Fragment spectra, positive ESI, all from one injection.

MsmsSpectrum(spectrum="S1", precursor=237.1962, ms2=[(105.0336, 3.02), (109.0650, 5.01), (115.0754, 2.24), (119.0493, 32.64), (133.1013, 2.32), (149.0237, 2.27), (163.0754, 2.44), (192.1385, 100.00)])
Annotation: Mass differences fit C2H7N to 192.1385. Candidate ion formulas, none certain: C14H25N2O+, score 0.87. The first would be C14H24N2O as [M+H]+. Under C14H25N2O+: main product ions: 192.1385 C12H18NO+, 119.0493 C8H7O+, 109.0650 C7H9O+. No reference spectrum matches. It comes off at 8.0 min.

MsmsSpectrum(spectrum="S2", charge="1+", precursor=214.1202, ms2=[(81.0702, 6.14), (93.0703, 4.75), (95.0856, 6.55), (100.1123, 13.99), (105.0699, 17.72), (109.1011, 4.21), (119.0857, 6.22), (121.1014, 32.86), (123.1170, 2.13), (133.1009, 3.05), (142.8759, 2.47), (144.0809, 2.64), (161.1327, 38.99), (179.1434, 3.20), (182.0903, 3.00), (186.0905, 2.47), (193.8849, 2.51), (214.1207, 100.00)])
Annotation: Tentative composition C12H17NNaO+. (p = 0.55). It comes off at 8.1 min.
Assigned peaks: 81.0702: C6H9+ | 93.0703: C7H9+ | 95.0856: C7H11+ | 100.1123: C6H14N+ | 105.0699: C8H9+ | 109.1011: C8H13+ | 119.0857: C9H11+ (loss of C3H6NNaO) | 121.1014: C9H13+ (loss of C3H4NNaO) | 123.1170: C9H15+ (loss of C3H2NNaO) | 133.1009: C10H13+ (loss of C2H4NNaO) | 144.0809: C10H10N+ (loss of C2H7NaO) | 161.1327: C12H17+ (loss of NNaO) | 214.1207: C12H17NNaO+ precursor

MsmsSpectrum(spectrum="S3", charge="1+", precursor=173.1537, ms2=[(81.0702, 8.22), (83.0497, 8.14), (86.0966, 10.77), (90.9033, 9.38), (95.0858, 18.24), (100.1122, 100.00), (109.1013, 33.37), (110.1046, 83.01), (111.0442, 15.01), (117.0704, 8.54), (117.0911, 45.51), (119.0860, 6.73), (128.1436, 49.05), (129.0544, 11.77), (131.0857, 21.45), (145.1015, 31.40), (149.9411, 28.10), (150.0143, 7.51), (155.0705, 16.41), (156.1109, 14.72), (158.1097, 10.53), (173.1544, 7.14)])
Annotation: Mass differences fit C4H8 to 117.0911. Small ions: 128.1436 C8H18N+, 117.0911 C6H13O2+, 100.1122 C6H14N+. No formula scored well. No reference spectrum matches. It comes off at 8.2 min.

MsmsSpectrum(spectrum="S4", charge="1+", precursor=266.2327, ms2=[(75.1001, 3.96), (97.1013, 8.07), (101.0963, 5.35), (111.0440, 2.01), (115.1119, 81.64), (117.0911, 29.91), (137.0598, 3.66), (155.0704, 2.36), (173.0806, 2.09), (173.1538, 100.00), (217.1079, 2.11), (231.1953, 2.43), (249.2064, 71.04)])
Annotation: [M+NH4]+ of C13H28O4, probably Tri(propylene glycol) butyl ether, CCCCOCC(C)OCC(C)OCC(C)O. (p = 0.71). It comes off at 8.2 min.
Chance of each structure for C13H28O4 [M+NH4]+: Tri(propylene glycol) butyl ether, CCCCOCC(C)OCC(C)OCC(C)O, p=0.71 | 3-[3-(3-butoxypropoxy)propoxy]propan-1-ol, CCCCOCCCOCCCOCCCO, p=0.08 | none of these, p=0.21
Assigned peaks: 97.1013: C7H13+ | 101.0963: C6H13O+ | 115.1119: C7H15O+ (*C(C)COCCCC) | 117.0911: C6H13O2+ (*CC(C)OCC(C)O) | 173.1538: C10H21O2+ (*C(C)COC(C)COCCCC) | 249.2064: C13H29O4+ (loss of NH3)

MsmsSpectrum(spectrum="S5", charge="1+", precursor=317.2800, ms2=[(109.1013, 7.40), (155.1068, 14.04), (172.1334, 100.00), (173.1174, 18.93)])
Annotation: Tentative composition C17H37N2O3+. Another ion of the same compound would help confirm this. (p = 0.80). It comes off at 8.1 min.
Assigned peaks: 109.1013: C8H13+ | 155.1068: C9H15O2+ | 172.1334: C9H18NO2+ | 173.1174: C9H17O3+

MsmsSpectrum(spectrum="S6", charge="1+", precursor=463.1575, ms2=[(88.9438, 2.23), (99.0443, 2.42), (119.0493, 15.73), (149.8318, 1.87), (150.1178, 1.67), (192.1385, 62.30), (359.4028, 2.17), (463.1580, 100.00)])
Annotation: Tentative composition C21H28NaO10+. Another ion of the same compound would help confirm this. It comes off at 8.1 min.

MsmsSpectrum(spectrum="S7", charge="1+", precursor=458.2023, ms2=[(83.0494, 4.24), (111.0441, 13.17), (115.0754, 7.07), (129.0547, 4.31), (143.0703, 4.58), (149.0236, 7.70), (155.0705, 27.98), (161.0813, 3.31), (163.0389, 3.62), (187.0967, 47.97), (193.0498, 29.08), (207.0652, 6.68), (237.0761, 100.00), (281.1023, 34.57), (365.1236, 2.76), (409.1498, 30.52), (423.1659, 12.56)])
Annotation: Ion C21H32NO10+, likely [M+NH4]+ of C21H28O10; structure open. (p = 0.87). It comes off at 8.1 min.
Assigned peaks: 83.0494: C5H7O+ | 111.0441: C6H7O2+ | 115.0754: C6H11O2+ | 129.0547: C6H9O3+ | 143.0703: C7H11O3+ | 149.0236: C8H5O3+ | 155.0705: C8H11O3+ | 187.0967: C9H15O4+ | 193.0498: C10H9O4+ | 207.0652: C11H11O4+ | 237.0761: C12H13O5+ | 281.1023: C14H17O6+ | 409.1498: C20H25O9+ (loss of CH7NO) | 423.1659: C21H27O9+ (loss of H2O + NH3)

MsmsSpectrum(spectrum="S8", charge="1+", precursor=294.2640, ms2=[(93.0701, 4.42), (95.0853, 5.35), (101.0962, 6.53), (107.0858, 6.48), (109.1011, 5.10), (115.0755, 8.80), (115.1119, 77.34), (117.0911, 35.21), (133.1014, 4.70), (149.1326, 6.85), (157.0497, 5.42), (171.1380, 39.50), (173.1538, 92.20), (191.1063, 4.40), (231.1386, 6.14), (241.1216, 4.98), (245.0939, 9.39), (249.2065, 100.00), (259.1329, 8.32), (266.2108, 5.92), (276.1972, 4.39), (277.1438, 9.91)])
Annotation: Ion C15H36NO4+, likely [M+NH4]+ of C15H32O4; structure open. (p = 0.89). It comes off at 8.2 min.
Chance of each structure for C15H32O4 [M+NH4]+: 1-[2-[2-(2-ethoxypropoxy)propoxy]propoxy]butane, CCCCOCC(C)OCC(C)OCC(C)OCC, p=0.11 | none of these, p=0.89
Assigned peaks: 93.0701: C7H9+ | 95.0853: C7H11+ | 101.0962: C6H13O+ | 107.0858: C8H11+ | 109.1011: C8H13+ | 115.0755: C6H11O2+ | 115.1119: C7H15O+ | 117.0911: C6H13O2+ | 133.1014: C10H13+ | 149.1326: C11H17+ | 249.2065: C13H29O4+ (loss of C2H7N)

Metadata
Source given for the study: environmental samples
Mass spectrometer: Q Exactive
Study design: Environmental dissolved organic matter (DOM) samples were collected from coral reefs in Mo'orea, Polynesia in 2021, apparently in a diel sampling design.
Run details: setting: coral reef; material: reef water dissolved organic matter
Project: Moorea2021 Diel PearlJam Recharge
Keywords: Coral reefs, DOM
